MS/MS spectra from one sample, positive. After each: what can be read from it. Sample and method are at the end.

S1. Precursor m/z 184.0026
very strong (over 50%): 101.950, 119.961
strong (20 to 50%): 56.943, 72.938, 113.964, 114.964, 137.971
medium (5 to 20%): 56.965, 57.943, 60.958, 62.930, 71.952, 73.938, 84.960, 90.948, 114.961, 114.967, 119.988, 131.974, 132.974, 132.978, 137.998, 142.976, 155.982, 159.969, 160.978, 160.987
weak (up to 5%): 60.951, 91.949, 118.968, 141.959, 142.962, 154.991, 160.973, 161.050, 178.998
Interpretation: Likely inorganic or metal-containing ion. This scan alone may not settle the call. Confidence 0.78. RT = 1411 s

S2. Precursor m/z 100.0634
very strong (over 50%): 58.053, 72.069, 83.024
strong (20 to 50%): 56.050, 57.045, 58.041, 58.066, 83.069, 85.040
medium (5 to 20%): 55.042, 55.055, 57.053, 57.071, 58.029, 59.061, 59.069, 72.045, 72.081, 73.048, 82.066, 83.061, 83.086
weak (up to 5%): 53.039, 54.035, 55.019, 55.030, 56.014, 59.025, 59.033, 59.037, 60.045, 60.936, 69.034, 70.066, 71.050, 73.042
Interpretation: Precursor loses CO to 72.069, C2H2O to 58.053. Fragments with one fitting formula: 85.040 C3H5N2O+, 83.061 C4H7N2+, 72.045 C3H6NO+, 59.061 C2H7N2+, 58.066 C3H8N+, 58.029 C2H4NO+, 57.045 C2H5N2+, 56.050 C3H6N+, 55.055 C4H7+. RT = 1379 s

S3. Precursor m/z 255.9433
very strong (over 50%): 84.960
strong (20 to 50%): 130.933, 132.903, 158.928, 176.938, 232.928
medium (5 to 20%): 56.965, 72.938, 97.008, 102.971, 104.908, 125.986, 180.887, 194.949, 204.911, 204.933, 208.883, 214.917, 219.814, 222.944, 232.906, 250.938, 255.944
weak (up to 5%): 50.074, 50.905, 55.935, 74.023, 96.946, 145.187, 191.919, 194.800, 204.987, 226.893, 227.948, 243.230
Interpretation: Likely inorganic or metal-containing ion. Confidence 0.80. RT = 1393 s

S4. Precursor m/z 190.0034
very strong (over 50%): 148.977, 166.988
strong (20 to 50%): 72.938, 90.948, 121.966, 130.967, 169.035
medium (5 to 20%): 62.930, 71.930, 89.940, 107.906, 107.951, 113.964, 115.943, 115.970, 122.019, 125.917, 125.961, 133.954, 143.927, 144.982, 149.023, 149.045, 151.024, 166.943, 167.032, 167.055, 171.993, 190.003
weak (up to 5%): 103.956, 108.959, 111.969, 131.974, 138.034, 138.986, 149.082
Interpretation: Likely inorganic or metal-containing ion. Confidence 0.80. RT = 1419 s

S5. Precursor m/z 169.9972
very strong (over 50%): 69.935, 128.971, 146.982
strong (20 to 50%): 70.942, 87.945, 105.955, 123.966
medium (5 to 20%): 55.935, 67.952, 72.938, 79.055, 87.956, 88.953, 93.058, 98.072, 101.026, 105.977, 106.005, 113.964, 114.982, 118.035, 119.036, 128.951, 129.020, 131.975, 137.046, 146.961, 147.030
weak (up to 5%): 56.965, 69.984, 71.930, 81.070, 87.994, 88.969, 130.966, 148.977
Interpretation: Likely inorganic or metal-containing ion. Confidence 0.80. RT = 1444 s

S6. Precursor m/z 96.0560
very strong (over 50%): 54.035 [C3H4N+], 81.045, 96.056 [precursor]
strong (20 to 50%): 55.030 [C2H3N2+], 55.042, 68.050, 69.045 [C3H5N2+]
medium (5 to 20%): 55.038, 56.050 [C3H6N+], 69.053, 69.058, 79.055, 80.050, 81.058
Interpretation: Tentative composition C4H6N3+. Confidence 0.70. RT = 1358 s.
Chance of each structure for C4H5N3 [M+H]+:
2-aminopyrimidine, Nc1ncccn1: 14%
other: 86%

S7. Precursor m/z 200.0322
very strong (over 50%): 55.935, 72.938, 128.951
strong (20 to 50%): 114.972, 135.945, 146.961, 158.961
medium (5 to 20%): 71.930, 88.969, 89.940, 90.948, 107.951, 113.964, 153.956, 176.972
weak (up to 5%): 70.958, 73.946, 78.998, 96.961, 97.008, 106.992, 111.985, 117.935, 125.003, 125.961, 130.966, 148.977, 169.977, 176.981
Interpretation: Likely inorganic or metal-containing ion. Confidence 0.80. RT = 1409 s

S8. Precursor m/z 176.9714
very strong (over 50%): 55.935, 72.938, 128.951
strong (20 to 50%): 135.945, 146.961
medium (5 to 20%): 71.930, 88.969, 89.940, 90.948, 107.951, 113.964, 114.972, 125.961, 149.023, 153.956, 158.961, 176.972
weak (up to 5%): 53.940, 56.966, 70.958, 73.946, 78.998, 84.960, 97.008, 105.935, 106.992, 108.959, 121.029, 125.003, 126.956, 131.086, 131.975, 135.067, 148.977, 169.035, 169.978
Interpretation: Likely inorganic or metal-containing ion. Confidence 0.80. RT = 1450 s

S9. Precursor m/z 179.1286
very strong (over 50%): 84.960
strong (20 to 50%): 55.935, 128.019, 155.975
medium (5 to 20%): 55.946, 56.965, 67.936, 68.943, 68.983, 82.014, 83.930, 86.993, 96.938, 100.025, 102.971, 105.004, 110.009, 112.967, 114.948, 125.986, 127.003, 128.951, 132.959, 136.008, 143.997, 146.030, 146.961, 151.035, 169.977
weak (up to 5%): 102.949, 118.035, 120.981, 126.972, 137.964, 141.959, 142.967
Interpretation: Ion formula C9H15N4+; adduct and structure open. This scan alone may not settle the call. Some main peaks are unassigned, so the spectrum may be mixed. RT = 1391 s

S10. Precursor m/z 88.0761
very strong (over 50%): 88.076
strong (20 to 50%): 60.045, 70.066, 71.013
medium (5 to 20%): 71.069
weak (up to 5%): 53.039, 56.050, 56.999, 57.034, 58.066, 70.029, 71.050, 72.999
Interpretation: Precursor loses H2O to 70.066, C2H4 to 60.045, CH2O to 58.066. Fragments with one fitting formula: 71.050 C4H7O+, 70.066 C4H8N+, 60.045 C2H6NO+, 58.066 C3H8N+, 57.034 C3H5O+, 56.050 C3H6N+. RT = 1361 s

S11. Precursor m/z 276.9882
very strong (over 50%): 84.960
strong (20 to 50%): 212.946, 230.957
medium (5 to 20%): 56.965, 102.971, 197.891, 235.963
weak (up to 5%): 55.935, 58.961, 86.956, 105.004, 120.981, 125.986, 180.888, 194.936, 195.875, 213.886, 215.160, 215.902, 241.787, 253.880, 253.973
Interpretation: Likely inorganic or metal-containing ion. Confidence 0.80. RT = 1407 s

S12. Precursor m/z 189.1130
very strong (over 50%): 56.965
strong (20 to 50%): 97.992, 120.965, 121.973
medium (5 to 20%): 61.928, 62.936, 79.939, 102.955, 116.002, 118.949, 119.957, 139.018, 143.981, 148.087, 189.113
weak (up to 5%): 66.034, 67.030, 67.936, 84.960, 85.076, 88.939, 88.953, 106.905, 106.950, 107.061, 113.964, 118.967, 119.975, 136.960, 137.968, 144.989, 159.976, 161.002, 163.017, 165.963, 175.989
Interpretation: Ion formula C10H13N4+; adduct and structure open. This scan alone may not settle the call. Some main peaks are unassigned, so the spectrum may be mixed. RT = 1390 s

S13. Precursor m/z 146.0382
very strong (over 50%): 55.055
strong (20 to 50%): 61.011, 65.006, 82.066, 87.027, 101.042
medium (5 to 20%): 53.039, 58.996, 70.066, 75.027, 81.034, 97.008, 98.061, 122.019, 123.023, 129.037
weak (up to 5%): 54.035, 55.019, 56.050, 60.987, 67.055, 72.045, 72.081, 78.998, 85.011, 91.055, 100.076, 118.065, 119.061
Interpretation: Fragments with one fitting formula: 98.061 C5H8NO+, 82.066 C5H8N+, 81.034 C5H5O+, 70.066 C4H8N+, 55.055 C4H7+, 53.039 C4H5+. RT = 1414 s

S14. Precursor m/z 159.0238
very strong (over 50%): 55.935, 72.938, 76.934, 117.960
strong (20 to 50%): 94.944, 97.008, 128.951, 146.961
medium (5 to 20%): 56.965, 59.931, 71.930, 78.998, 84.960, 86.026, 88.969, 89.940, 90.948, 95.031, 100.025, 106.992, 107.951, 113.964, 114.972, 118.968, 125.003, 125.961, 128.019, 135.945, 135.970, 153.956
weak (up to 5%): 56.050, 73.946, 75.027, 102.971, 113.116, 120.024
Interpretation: Likely inorganic or metal-containing ion. Confidence 0.80. RT = 1394 s

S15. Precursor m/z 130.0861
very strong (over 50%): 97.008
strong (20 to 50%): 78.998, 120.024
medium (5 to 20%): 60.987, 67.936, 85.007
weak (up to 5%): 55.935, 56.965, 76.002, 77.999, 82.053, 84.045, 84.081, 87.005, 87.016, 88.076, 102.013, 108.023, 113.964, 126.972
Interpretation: Tentative composition C6H12NO2+. Some main peaks are unassigned, so the spectrum may be mixed. RT = 1409 s

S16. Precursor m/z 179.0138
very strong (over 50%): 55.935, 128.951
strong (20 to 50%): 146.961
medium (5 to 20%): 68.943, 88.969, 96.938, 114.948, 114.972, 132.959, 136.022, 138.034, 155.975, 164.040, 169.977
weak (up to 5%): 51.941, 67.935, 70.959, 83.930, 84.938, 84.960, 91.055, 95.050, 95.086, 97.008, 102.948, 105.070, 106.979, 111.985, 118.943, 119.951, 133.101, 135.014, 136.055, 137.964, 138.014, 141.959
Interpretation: Likely inorganic or metal-containing ion. Confidence 0.80. RT = 1444 s

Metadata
Organism or sample type: Arabidopsis thaliana
Acquired on: Q Exactive
Preparation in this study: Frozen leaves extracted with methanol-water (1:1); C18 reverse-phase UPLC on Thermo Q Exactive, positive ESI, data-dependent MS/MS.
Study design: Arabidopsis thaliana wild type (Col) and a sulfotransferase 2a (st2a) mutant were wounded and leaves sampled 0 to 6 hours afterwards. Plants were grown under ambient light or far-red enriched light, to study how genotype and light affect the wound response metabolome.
Sample: method: C18 reverse phase, positive ESI, Q Exactive; treatment: wounding; genotype: sulfotransferase 2a mutant; extract: methanol-water (1:1); setting: ambient light; material: leaves; time: 1 h after wounding
Title: Athaliana WT mutant 0-6h positive mode
MassIVE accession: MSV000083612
